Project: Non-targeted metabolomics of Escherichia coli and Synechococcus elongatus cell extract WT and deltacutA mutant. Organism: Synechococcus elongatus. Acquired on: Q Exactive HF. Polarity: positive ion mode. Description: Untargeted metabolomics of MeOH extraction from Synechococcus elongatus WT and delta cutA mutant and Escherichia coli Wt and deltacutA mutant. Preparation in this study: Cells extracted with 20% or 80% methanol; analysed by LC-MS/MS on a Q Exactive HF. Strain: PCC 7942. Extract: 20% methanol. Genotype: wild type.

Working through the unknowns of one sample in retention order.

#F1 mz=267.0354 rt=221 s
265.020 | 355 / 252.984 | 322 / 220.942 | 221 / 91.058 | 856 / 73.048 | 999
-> Likely siloxane background ion. A better scan would help confirm this. Confidence 0.93.

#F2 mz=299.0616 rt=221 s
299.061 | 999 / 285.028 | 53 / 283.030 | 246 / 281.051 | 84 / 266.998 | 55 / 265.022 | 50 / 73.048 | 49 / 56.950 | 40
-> Likely metal adduct ion. Confidence 0.52.

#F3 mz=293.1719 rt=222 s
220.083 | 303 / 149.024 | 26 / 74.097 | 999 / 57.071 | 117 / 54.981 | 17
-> By mass alone: 74.097 C4H12N+.

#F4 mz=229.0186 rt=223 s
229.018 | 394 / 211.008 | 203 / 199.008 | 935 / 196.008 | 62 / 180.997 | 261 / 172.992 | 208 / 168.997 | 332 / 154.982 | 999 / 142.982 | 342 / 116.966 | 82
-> Precursor loses H2O to 211.008, CH2O to 199.008, C2H4O2 to 168.997.

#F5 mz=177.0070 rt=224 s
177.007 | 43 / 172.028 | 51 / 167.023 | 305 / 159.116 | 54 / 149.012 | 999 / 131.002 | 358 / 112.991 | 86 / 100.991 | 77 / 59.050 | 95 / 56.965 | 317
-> Reads as calcium adduct ion (CaC4H9O5+). Confidence 0.97.

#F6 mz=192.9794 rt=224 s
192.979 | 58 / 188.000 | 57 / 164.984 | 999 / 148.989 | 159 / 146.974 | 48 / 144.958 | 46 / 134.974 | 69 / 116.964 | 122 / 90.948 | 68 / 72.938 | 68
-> Likely inorganic or metal-containing ion. Confidence 0.80.

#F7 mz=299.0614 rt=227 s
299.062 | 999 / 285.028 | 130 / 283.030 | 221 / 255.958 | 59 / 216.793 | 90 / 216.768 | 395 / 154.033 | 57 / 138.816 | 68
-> Likely metal adduct ion. A better scan would help confirm this. Confidence 0.73.

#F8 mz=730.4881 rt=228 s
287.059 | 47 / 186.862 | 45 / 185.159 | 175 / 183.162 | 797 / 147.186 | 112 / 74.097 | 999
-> By mass alone: 74.097 C4H12N+. Tentative formulas, best first: C42H68NO9+ (score 0.28, explains 62%).

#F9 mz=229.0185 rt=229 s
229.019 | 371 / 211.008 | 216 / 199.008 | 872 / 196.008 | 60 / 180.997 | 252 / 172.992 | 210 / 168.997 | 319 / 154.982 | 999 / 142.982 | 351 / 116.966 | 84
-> Precursor loses H2O to 211.008, CH2O to 199.008, C2H4O2 to 168.997.

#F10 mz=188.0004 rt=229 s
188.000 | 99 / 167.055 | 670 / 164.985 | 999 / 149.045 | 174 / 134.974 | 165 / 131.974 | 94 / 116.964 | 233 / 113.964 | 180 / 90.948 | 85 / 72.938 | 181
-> Likely inorganic or metal-containing ion. Confidence 0.80.

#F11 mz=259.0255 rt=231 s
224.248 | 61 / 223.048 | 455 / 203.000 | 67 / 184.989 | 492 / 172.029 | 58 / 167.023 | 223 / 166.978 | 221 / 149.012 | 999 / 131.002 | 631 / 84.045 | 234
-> Likely metal adduct ion. Confidence 0.63.

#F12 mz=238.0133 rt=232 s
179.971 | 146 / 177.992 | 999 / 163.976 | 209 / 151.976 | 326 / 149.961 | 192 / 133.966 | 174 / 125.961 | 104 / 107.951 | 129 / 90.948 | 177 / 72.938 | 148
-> Likely inorganic or metal-containing ion. Confidence 0.80.

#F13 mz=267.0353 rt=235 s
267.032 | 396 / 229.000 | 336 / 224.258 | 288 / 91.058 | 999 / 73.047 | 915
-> Likely metal adduct ion. A better scan would help confirm this. Confidence 0.95.

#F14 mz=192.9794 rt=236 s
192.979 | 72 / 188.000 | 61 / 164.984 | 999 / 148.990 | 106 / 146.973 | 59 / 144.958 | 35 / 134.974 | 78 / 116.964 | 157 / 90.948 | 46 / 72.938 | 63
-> Likely inorganic or metal-containing ion. Confidence 0.80.

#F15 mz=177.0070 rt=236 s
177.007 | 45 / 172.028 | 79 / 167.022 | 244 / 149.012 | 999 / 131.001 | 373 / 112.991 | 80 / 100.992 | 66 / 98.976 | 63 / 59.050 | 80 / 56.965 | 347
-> Reads as calcium adduct ion (CaC4H9O5+). Confidence 0.97.

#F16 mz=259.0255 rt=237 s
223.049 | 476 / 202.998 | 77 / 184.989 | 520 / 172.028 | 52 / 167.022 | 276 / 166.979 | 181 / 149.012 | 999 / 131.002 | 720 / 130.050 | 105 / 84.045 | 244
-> Likely metal adduct ion. Confidence 0.63.

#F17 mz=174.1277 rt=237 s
174.128 | 999 (C12H16N+ (precursor)) / 159.105 | 50 (C11H13N+•) / 158.096 | 44 (C11H12N+ loss of CH4) / 146.081 | 45 / 146.060 | 54 / 145.088 | 75 (C10H11N+•) / 132.081 | 289 (C9H10N+ loss of C3H6) / 132.066 | 115 / 118.066 | 81 (C8H8N+ loss of C4H8) / 57.034 | 82
-> Likely 2,2,4-Trimethyl-1,2-dihydroquinoline, CC1=CC(C)(C)Nc2ccccc21 (C12H15N, [M+H]+). Confidence 0.82.
Ranked candidates for C12H15N [M+H]+: 2,2,4-Trimethyl-1,2-dihydroquinoline, CC1=CC(C)(C)Nc2ccccc21 (82%); not listed (18%)

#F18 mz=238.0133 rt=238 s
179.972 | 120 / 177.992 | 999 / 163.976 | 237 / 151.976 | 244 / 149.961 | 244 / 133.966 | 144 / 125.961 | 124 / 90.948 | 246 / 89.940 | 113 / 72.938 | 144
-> Likely inorganic or metal-containing ion. Confidence 0.80.

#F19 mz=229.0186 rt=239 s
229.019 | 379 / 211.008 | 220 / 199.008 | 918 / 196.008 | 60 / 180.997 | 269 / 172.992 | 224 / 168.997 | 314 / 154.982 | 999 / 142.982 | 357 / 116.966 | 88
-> Precursor loses H2O to 211.008, CH2O to 199.008, C2H4O2 to 168.997.

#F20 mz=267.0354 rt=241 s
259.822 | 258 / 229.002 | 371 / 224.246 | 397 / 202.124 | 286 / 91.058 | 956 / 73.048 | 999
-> Likely metal adduct ion. A better scan would help confirm this. Confidence 0.95.

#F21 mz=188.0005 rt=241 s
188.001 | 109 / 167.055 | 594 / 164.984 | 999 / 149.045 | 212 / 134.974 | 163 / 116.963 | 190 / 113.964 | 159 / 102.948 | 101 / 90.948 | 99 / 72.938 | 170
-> Likely inorganic or metal-containing ion. Confidence 0.80.

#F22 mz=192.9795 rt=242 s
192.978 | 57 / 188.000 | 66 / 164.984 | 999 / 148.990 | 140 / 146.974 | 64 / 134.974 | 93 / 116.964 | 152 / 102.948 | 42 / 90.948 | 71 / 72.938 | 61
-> Likely inorganic or metal-containing ion. Confidence 0.80.

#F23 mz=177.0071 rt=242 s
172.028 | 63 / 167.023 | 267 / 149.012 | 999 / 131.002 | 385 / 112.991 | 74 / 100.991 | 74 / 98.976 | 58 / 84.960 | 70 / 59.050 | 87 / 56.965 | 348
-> Reads as calcium adduct ion (CaC4H9O5+). Confidence 0.97.

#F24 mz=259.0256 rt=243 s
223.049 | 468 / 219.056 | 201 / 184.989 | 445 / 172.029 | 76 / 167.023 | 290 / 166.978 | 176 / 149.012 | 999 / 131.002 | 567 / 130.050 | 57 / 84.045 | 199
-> Likely metal adduct ion. Confidence 0.63.

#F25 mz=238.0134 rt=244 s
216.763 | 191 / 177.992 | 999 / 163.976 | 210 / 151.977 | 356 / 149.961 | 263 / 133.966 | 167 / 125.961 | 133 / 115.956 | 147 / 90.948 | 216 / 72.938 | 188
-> Likely inorganic or metal-containing ion. Confidence 0.80.

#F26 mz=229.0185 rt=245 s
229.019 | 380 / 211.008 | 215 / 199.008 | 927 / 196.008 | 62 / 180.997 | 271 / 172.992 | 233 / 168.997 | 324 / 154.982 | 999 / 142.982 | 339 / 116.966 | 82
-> Precursor loses H2O to 211.008, CH2O to 199.008, C2H4O2 to 168.997.

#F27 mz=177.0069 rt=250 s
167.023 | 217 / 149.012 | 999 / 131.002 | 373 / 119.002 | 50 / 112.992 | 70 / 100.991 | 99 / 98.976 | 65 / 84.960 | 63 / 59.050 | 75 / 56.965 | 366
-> Reads as calcium adduct ion (CaC4H9O5+). Confidence 0.97.

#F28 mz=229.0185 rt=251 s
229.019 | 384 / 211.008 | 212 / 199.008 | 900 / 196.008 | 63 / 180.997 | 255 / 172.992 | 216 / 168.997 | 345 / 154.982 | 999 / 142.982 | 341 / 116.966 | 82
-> Precursor loses H2O to 211.008, CH2O to 199.008, C2H4O2 to 168.997.

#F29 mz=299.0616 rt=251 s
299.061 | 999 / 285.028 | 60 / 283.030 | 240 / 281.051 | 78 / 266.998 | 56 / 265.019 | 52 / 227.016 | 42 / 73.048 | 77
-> Likely metal adduct ion. Confidence 0.52.

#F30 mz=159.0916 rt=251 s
159.091 | 999 (C10H11N2+ (precursor)) / 153.955 | 49 / 146.961 | 71 / 142.065 | 149 (C10H8N+ loss of NH3) / 135.945 | 51 / 132.081 | 676 (C9H10N+ loss of HCN) / 130.065 | 151 (C9H8N+ loss of CH3N) / 128.951 | 89 / 57.070 | 48 / 55.935 | 159
-> Likely formula C10H10N2 ([M+H]+, ion C10H11N2+). Confidence 0.78.
Ranked candidates for C10H10N2 [M+H]+: 1,2,3,4-tetrahydropyrrolo[2,3-b]indole, c1ccc2c3c([nH]c2c1)NCC3 (14%); not listed (86%)

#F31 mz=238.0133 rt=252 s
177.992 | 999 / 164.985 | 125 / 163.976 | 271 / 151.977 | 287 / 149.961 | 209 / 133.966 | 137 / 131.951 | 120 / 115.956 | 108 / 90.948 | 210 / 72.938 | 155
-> Likely inorganic or metal-containing ion. Confidence 0.80.

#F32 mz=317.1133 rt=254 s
317.115 | 70 (C16H17N2O5+ (precursor)) / 271.107 | 71 / 219.262 | 190 / 188.070 | 999 (C11H10NO2+ loss of C5H7NO3) / 170.060 | 72 (C11H8NO+ loss of C5H9NO4) / 159.092 | 210 (C10H11N2+ loss of C6H6O5) / 146.060 | 687 (C9H8NO+ loss of C7H9NO4) / 144.081 | 141 (C10H10N+ loss of C6H7NO5) / 130.050 | 401 (C5H8NO3+ loss of C11H9NO2) / 118.065 | 58 (C8H8N+ loss of C8H9NO5)
-> Tentatively O=C(O)CCC(NC(Cc1c[nH]c2ccccc12)C(=O)O)C(=O)O (C16H18N2O6, [M+H-H2O]+). Confidence 0.54.
Ranked candidates for C16H18N2O6 [M+H-H2O]+: O=C(O)CCC(NC(Cc1c[nH]c2ccccc12)C(=O)O)C(=O)O (54%); O=C(CCC(O)C(=O)O)NC(Cc1c[nH]c2ccccc12)C(=O)O (9%); not listed (37%)

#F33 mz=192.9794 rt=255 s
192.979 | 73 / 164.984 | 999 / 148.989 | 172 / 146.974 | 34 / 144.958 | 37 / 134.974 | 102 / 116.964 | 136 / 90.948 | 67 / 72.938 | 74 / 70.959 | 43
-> Likely inorganic or metal-containing ion. Confidence 0.80.

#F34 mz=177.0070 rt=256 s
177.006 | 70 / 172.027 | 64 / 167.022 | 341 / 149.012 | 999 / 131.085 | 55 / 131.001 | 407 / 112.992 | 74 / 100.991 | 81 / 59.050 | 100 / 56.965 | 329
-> Reads as calcium adduct ion (CaC4H9O5+). Confidence 0.97.
